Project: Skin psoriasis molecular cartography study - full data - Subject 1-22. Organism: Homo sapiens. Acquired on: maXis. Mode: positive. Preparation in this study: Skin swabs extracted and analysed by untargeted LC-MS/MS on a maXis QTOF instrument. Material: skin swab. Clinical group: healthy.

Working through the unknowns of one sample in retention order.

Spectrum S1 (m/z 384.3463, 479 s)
90.054 [100] [C3H8NO2+] 188.102 [6] 193.079 [6] 233.225 [6] 243.217 [8] 269.273 [5] 277.281 [4] 290.040 [5] 295.298 [10] [C20H39O+ loss of C3H7NO2] 313.165 [7] 348.333 [5] 366.334 [12] [C23H44NO2+ loss of H2O] 382.323 [9] 384.346 [68] [C23H46NO3+ precursor]
Assignment: C23H46NO3+; most likely C23H45NO3 as [M+H]+. No structure assigned.

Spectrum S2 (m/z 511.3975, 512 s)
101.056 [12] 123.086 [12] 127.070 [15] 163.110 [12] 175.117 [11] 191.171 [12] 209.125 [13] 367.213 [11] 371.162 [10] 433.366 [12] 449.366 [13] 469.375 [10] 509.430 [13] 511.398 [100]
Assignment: Best ion formula, uncertain: C28H56NaO6+. Another ion of the same compound would help confirm this.

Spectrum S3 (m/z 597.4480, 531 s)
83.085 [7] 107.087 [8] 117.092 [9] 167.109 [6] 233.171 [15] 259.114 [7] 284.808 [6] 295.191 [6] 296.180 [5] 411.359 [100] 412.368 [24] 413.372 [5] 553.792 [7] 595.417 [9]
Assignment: Small ions: 117.092 C6H13O2+, 83.085 C6H11+.

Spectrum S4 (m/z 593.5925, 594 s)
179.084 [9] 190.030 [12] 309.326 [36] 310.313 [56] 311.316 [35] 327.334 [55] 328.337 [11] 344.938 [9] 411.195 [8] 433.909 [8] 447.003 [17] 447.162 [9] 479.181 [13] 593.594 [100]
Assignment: Best ion formula, uncertain: C38H77N2O2+. A better scan would help confirm this.
